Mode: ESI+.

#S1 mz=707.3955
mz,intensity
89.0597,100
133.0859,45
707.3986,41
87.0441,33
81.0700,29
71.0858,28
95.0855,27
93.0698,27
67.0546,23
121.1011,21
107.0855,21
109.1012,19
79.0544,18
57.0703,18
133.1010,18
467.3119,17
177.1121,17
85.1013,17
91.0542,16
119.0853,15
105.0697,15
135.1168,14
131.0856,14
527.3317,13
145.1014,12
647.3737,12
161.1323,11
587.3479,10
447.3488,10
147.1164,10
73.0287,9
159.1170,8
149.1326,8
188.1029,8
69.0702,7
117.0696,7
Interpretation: Precursor loses C2H4O2 to 647.3737, C6H12O6 to 527.3317. Low-mass fragments fit 161.1323 C12H17+, 159.1170 C12H15+, 149.1326 C11H17+, 147.1164 C11H15+, 145.1014 C11H13+, 135.1168 C10H15+, 131.0856 C10H11+, 119.0853 C9H11+, 117.0696 C9H9+, 109.1012 C8H13+, 107.0855 C8H11+, 105.0697 C8H9+, 95.0855 C7H11+, 93.0698 C7H9+, 91.0542 C7H7+, 89.0597 C4H9O2+, 87.0441 C4H7O2+, 85.1013 C6H13+, 81.0700 C6H9+, 79.0544 C6H7+, 73.0287 C3H5O2+, 71.0858 C5H11+, 69.0702 C5H9+, 67.0546 C5H7+, 57.0703 C4H9+. Ranked ion formulas (unconfirmed): C31H64O15P+ (100% of fragment height); C33H59N2O14+ (100% of fragment height). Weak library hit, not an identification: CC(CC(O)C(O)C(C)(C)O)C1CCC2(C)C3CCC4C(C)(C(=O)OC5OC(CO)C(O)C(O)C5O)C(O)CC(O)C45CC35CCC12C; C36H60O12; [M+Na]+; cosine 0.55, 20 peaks. tR 456 s.

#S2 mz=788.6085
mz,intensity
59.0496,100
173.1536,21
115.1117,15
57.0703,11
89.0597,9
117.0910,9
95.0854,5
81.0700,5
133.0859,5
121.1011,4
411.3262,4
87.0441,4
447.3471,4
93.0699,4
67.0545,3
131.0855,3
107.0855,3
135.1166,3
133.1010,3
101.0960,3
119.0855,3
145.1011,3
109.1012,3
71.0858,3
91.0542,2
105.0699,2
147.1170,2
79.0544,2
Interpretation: Likely formula C40H82O13 ([M+NH4]+, ion C40H86NO13+). tR 456 s.
Ranked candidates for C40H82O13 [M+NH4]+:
  0.40 CCCCOCC(C)OCC(C)OCC(C)OCC(C)OCC(C)OCC(C)OCC(C)OCC(C)OCC(C)OCC(C)OCC(C)OCC(C)O
  0.26 CCCCOC(C)COC(C)COC(C)COC(C)COC(C)COC(C)COC(C)COC(C)COC(C)COC(C)COC(C)COC(C)CO
  0.34 something else
Peaks:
  173.1536 C10H21O2+
  117.0910 C6H13O2+
  115.1117 C7H15O+
  95.0854 C7H11+
  89.0597 C4H9O2+
  81.0700 C6H9+
  59.0496 C3H7O+
  57.0703 C4H9+

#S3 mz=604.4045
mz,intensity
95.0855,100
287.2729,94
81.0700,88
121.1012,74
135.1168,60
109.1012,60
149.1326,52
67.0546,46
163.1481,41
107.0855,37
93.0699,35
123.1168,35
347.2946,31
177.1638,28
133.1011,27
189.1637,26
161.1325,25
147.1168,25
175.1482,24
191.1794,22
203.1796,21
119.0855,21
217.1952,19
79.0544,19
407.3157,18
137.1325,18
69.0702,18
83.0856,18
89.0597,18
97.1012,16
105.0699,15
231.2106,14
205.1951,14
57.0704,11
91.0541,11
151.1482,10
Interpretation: Ion formula probably C31H58NO10+. tR 456 s.
Peaks:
  407.3157 C25H43O4+
  347.2946 C23H39O2+
  287.2729 C21H35+
  231.2106 C17H27+
  217.1952 C16H25+
  205.1951 C15H25+
  203.1796 C15H23+
  191.1794 C14H23+
  189.1637 C14H21+
  177.1638 C13H21+
  175.1482 C13H19+
  163.1481 C12H19+
  161.1325 C12H17+
  151.1482 C11H19+
  149.1326 C11H17+
  147.1168 C11H15+
  137.1325 C10H17+
  135.1168 C10H15+
  123.1168 C9H15+
  119.0855 C9H11+
  109.1012 C8H13+
  107.0855 C8H11+
  105.0699 C8H9+
  97.1012 C7H13+
  95.0855 C7H11+
  93.0699 C7H9+
  91.0541 C7H7+
  89.0597 C4H9O2+
  83.0856 C6H11+
  81.0700 C6H9+
  79.0544 C6H7+
  69.0702 C5H9+
  67.0546 C5H7+
  57.0704 C4H9+

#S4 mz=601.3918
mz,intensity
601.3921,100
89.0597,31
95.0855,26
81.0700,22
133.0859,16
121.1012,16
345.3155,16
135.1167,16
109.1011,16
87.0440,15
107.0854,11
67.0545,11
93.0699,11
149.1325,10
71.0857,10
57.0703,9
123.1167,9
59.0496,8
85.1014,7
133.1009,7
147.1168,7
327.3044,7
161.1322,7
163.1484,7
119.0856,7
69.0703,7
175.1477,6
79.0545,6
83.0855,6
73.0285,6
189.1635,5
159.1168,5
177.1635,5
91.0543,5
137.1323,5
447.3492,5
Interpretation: Likely formula C30H58O10 ([M+Na]+, ion C30H58NaO10+). This ion alone may not settle the call. tR 456 s.
Peaks:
  601.3921 C30H58NaO10+ (precursor)
  327.3044 C24H39+
  189.1635 C14H21+
  177.1635 C13H21+
  175.1477 C13H19+
  163.1484 C12H19+
  161.1322 C12H17+
  159.1168 C12H15+
  149.1325 C11H17+
  147.1168 C11H15+
  137.1323 C10H17+
  135.1167 C10H15+
  123.1167 C9H15+
  119.0856 C9H11+
  109.1011 C8H13+
  107.0854 C8H11+
  95.0855 C7H11+
  93.0699 C7H9+
  91.0543 C7H7+
  89.0597 C4H9O2+
  87.0440 C4H7O2+
  85.1014 C6H13+
  83.0855 C6H11+
  81.0700 C6H9+
  79.0545 C6H7+
  73.0285 C3H5O2+
  71.0857 C5H11+
  69.0703 C5H9+
  67.0545 C5H7+
  59.0496 C3H7O+
  57.0703 C4H9+

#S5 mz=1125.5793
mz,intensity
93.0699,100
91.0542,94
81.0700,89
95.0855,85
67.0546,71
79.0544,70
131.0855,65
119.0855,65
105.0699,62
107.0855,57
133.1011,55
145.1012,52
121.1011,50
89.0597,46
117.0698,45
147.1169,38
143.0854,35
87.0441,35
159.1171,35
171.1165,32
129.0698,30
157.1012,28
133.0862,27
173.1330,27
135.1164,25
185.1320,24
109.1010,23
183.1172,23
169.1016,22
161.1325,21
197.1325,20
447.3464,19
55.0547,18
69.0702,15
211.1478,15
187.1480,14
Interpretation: Low-mass fragments fit 173.1330 C13H17+, 171.1165 C13H15+, 169.1016 C13H13+, 161.1325 C12H17+, 159.1171 C12H15+, 157.1012 C12H13+, 147.1169 C11H15+, 145.1012 C11H13+, 143.0854 C11H11+, 135.1164 C10H15+, 131.0855 C10H11+, 129.0698 C10H9+, 119.0855 C9H11+, 117.0698 C9H9+, 109.1010 C8H13+, 107.0855 C8H11+, 105.0699 C8H9+, 95.0855 C7H11+, 93.0699 C7H9+, 91.0542 C7H7+, 89.0597 C4H9O2+, 87.0441 C4H7O2+, 81.0700 C6H9+, 79.0544 C6H7+, 69.0702 C5H9+, 67.0546 C5H7+, 55.0547 C4H7+. tR 457 s.

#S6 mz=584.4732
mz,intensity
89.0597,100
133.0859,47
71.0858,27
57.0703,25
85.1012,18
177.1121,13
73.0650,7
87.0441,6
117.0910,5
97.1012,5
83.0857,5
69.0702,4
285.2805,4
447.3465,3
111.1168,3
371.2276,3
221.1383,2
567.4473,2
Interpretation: [M+NH4]+ of C30H62O9; a weak lead is CCCCCCCCCCCCCCOCCOCCOCCOCCOCCOCCOCCOCCO or something close to it. tR 457 s.
Ranked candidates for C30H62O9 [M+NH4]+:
  0.50 CCCCCCCCCCCCCCOCCOCCOCCOCCOCCOCCOCCOCCO
  0.50 something else
Peaks:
  177.1121 C8H17O4+
  117.0910 C6H13O2+
  97.1012 C7H13+
  89.0597 C4H9O2+
  87.0441 C4H7O2+
  85.1012 C6H13+
  83.0857 C6H11+
  73.0650 C4H9O+
  71.0858 C5H11+
  57.0703 C4H9+

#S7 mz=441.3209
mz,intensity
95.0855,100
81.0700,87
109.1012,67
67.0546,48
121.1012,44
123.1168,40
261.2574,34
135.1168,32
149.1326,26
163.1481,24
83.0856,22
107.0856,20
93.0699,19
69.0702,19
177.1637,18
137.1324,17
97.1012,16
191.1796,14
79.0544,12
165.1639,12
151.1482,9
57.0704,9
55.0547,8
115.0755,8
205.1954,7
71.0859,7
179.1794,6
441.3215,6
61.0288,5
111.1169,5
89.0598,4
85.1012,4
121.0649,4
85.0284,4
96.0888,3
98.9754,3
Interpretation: Ion formula probably C25H45O6+. tR 458 s.
Peaks:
  441.3215 C25H45O6+ (precursor)
  261.2574 C19H33+
  205.1954 C15H25+
  191.1796 C14H23+
  179.1794 C13H23+
  177.1637 C13H21+
  165.1639 C12H21+
  163.1481 C12H19+
  151.1482 C11H19+
  149.1326 C11H17+
  137.1324 C10H17+
  135.1168 C10H15+
  123.1168 C9H15+
  121.0649 C8H9O+
  115.0755 C6H11O2+
  111.1169 C8H15+
  109.1012 C8H13+
  107.0856 C8H11+
  97.1012 C7H13+
  95.0855 C7H11+
  93.0699 C7H9+
  85.1012 C6H13+
  83.0856 C6H11+
  81.0700 C6H9+
  79.0544 C6H7+
  71.0859 C5H11+
  69.0702 C5H9+
  67.0546 C5H7+
  61.0288 C2H5O2+
  57.0704 C4H9+
  55.0547 C4H7+

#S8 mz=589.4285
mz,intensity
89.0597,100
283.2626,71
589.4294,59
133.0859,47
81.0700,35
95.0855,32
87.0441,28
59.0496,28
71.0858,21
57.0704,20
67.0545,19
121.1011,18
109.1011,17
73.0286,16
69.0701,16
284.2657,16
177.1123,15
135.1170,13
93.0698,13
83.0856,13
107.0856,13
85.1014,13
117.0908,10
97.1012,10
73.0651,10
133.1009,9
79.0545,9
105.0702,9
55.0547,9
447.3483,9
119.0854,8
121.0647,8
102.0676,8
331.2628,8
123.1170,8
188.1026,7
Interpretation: Likely formula C30H62O9 ([M+Na]+, ion C30H62NaO9+). This ion alone may not settle the call. tR 459 s.
Peaks:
  589.4294 C30H62NaO9+ (precursor)
  447.3483 C28H47O4+
  283.2626 C18H35O2+
  177.1123 C8H17O4+
  135.1170 C10H15+
  123.1170 C9H15+
  121.0647 C8H9O+
  119.0854 C9H11+
  117.0908 C6H13O2+
  109.1011 C8H13+
  107.0856 C8H11+
  105.0702 C8H9+
  97.1012 C7H13+
  95.0855 C7H11+
  93.0698 C7H9+
  89.0597 C4H9O2+
  87.0441 C4H7O2+
  85.1014 C6H13+
  83.0856 C6H11+
  81.0700 C6H9+
  79.0545 C6H7+
  73.0651 C4H9O+
  73.0286 C3H5O2+
  71.0858 C5H11+
  69.0701 C5H9+
  67.0545 C5H7+
  59.0496 C3H7O+
  57.0704 C4H9+
  55.0547 C4H7+

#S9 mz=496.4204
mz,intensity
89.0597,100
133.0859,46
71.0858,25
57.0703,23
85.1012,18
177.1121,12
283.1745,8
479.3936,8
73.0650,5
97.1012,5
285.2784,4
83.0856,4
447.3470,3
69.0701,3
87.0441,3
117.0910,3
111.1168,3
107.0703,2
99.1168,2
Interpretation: [M+NH4]+ of C26H54O7; a weak lead is 3,6,9,12,15,18-Hexaoxadotriacontan-1-ol, CCCCCCCCCCCCCCOCCOCCOCCOCCOCCOCCO or something close to it. tR 460 s.
Ranked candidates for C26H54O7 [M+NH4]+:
  0.58 3,6,9,12,15,18-Hexaoxadotriacontan-1-ol, CCCCCCCCCCCCCCOCCOCCOCCOCCOCCOCCO
  0.42 something else
Peaks:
  479.3936 C26H55O7+ loss of NH3
  283.1745 C12H27O7+
  97.1012 C7H13+
  85.1012 C6H13+
  73.0650 C4H9O+
  71.0858 C5H11+
  57.0703 C4H9+

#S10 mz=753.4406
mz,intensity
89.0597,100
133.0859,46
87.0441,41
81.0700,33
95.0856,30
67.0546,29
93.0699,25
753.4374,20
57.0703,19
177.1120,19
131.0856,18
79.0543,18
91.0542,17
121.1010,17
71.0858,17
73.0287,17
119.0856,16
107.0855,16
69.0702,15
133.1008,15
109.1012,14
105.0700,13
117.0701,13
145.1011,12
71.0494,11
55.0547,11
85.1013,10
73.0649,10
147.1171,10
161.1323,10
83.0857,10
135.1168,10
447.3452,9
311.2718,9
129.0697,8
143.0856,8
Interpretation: Ranked ion formulas (unconfirmed): C40H65O13+ (100% of fragment height). If right, neutral C40H64O13, [M+H]+. If C40H65O13+: fragments: 447.3452 C28H47O4+, 177.1120 C8H17O4+, 161.1323 C12H17+, 147.1171 C11H15+, 145.1011 C11H13+, 143.0856 C11H11+, 135.1168 C10H15+, 131.0856 C10H11+, 129.0697 C10H9+, 119.0856 C9H11+, 117.0701 C9H9+, 109.1012 C8H13+, 107.0855 C8H11+, 105.0700 C8H9+, 95.0856 C7H11+, 93.0699 C7H9+, 91.0542 C7H7+, 89.0597 C4H9O2+, 87.0441 C4H7O2+, 85.1013 C6H13+, 83.0857 C6H11+, 81.0700 C6H9+, 79.0543 C6H7+, 73.0649 C4H9O+, 73.0287 C3H5O2+, 71.0858 C5H11+, 71.0494 C4H7O+, 69.0702 C5H9+, 67.0546 C5H7+, 57.0703 C4H9+, 55.0547 C4H7+. tR 460 s.

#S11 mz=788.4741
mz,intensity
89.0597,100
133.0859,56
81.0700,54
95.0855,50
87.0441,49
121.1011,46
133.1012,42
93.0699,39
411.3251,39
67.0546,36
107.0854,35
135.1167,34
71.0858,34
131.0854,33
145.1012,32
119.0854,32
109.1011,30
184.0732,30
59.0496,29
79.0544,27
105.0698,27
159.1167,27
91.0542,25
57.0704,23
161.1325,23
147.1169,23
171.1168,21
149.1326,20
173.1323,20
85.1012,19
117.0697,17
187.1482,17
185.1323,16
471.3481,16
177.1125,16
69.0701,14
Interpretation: Low-mass fragments fit 173.1323 C13H17+, 171.1168 C13H15+, 161.1325 C12H17+, 159.1167 C12H15+, 149.1326 C11H17+, 147.1169 C11H15+, 145.1012 C11H13+, 135.1167 C10H15+, 131.0854 C10H11+, 119.0854 C9H11+, 117.0697 C9H9+, 109.1011 C8H13+, 107.0854 C8H11+, 105.0698 C8H9+, 95.0855 C7H11+, 93.0699 C7H9+, 91.0542 C7H7+, 89.0597 C4H9O2+, 87.0441 C4H7O2+, 85.1012 C6H13+, 81.0700 C6H9+, 79.0544 C6H7+, 71.0858 C5H11+, 69.0701 C5H9+, 67.0546 C5H7+, 59.0496 C3H7O+, 57.0704 C4H9+. tR 460 s.

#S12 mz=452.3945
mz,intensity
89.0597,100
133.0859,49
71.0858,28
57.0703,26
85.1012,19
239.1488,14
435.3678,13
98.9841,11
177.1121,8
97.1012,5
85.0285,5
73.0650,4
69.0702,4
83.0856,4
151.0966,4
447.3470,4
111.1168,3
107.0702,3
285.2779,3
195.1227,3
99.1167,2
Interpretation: [M+NH4]+ of C24H50O6; a weak lead is CCCCCCCCCCCCCCOCCOCCOCCOCCOCCO or something close to it. tR 462 s.
Ranked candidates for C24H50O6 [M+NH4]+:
  0.55 CCCCCCCCCCCCCCOCCOCCOCCOCCOCCO
  0.45 something else
Peaks:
  435.3678 C24H51O6+ loss of NH3
  239.1488 C10H23O6+
  97.1012 C7H13+
  85.1012 C6H13+
  85.0285 C4H5O2+
  73.0650 C4H9O+
  71.0858 C5H11+
  69.0702 C5H9+
  57.0703 C4H9+

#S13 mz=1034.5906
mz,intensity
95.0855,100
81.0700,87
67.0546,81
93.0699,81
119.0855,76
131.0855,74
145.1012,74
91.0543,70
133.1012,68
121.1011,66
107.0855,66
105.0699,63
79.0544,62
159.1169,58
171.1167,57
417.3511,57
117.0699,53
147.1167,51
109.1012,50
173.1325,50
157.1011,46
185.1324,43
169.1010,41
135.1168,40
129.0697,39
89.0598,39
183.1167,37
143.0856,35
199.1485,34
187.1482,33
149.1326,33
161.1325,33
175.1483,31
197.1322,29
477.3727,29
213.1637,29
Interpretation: Low-mass fragments fit 173.1325 C13H17+, 171.1167 C13H15+, 169.1010 C13H13+, 161.1325 C12H17+, 159.1169 C12H15+, 157.1011 C12H13+, 149.1326 C11H17+, 147.1167 C11H15+, 145.1012 C11H13+, 143.0856 C11H11+, 135.1168 C10H15+, 131.0855 C10H11+, 129.0697 C10H9+, 119.0855 C9H11+, 117.0699 C9H9+, 109.1012 C8H13+, 107.0855 C8H11+, 105.0699 C8H9+, 95.0855 C7H11+, 93.0699 C7H9+, 91.0543 C7H7+, 89.0598 C4H9O2+, 81.0700 C6H9+, 79.0544 C6H7+, 67.0546 C5H7+. tR 462 s.

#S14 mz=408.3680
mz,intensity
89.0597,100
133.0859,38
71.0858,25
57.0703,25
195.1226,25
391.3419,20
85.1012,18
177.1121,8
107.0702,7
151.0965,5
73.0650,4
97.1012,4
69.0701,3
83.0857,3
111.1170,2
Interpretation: [M+NH4]+ of C22H46O5; a weak lead is 2-[2-[2-(2-tetradecoxyethoxy)ethoxy]ethoxy]ethanol, CCCCCCCCCCCCCCOCCOCCOCCOCCO or something close to it. Likely class: Organooxygen compounds. tR 463 s.
Ranked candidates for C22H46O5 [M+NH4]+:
  0.69 2-[2-[2-(2-tetradecoxyethoxy)ethoxy]ethoxy]ethanol, CCCCCCCCCCCCCCOCCOCCOCCOCCO
  0.31 something else
Peaks:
  391.3419 C22H47O5+ loss of NH3
  195.1226 C8H19O5+
  151.0965 C6H15O4+
  107.0702 C4H11O3+
  85.1012 C6H13+
  71.0858 C5H11+
  57.0703 C4H9+

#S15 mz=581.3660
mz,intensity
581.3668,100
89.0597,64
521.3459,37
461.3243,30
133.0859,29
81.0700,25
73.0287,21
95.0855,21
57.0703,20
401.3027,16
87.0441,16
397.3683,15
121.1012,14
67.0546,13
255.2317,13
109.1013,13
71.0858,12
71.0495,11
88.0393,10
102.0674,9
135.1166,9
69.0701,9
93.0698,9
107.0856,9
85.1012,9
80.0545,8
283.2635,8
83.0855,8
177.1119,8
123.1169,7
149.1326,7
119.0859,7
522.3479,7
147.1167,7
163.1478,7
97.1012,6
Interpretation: Precursor loses C2H4O2 to 521.3459, C6H12O6 to 401.3027. Low-mass fragments fit 163.1478 C12H19+, 149.1326 C11H17+, 147.1167 C11H15+, 135.1166 C10H15+, 123.1169 C9H15+, 119.0859 C9H11+, 109.1013 C8H13+, 107.0856 C8H11+, 97.1012 C7H13+, 95.0855 C7H11+, 93.0698 C7H9+, 89.0597 C4H9O2+, 88.0393 C3H6NO2+, 87.0441 C4H7O2+, 85.1012 C6H13+, 83.0855 C6H11+, 81.0700 C6H9+, 73.0287 C3H5O2+, 71.0858 C5H11+, 71.0495 C4H7O+, 69.0701 C5H9+, 67.0546 C5H7+, 57.0703 C4H9+. tR 464 s.

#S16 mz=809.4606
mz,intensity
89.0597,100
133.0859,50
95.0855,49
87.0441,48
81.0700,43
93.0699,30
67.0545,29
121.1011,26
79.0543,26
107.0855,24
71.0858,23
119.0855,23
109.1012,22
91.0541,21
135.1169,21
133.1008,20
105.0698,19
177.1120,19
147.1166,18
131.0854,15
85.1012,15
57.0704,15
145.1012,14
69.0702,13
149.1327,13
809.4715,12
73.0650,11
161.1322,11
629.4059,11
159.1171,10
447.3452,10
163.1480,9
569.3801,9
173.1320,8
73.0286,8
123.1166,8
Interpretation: Low-mass fragments fit 173.1320 C13H17+, 163.1480 C12H19+, 161.1322 C12H17+, 159.1171 C12H15+, 149.1327 C11H17+, 147.1166 C11H15+, 145.1012 C11H13+, 135.1169 C10H15+, 131.0854 C10H11+, 123.1166 C9H15+, 119.0855 C9H11+, 109.1012 C8H13+, 107.0855 C8H11+, 105.0698 C8H9+, 95.0855 C7H11+, 93.0699 C7H9+, 91.0541 C7H7+, 89.0597 C4H9O2+, 87.0441 C4H7O2+, 85.1012 C6H13+, 81.0700 C6H9+, 79.0543 C6H7+, 73.0650 C4H9O+, 73.0286 C3H5O2+, 71.0858 C5H11+, 69.0702 C5H9+, 67.0545 C5H7+, 57.0704 C4H9+. tR 465 s.

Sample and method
Species: Homo sapiens
Acquired on: Q Exactive
Study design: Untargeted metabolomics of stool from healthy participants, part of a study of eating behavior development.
Clinical group: healthy
Extract: ethanol-water (9:1)
Method: C18 RP-UHPLC, Q Exactive, positive mode
Material: stool
Dataset: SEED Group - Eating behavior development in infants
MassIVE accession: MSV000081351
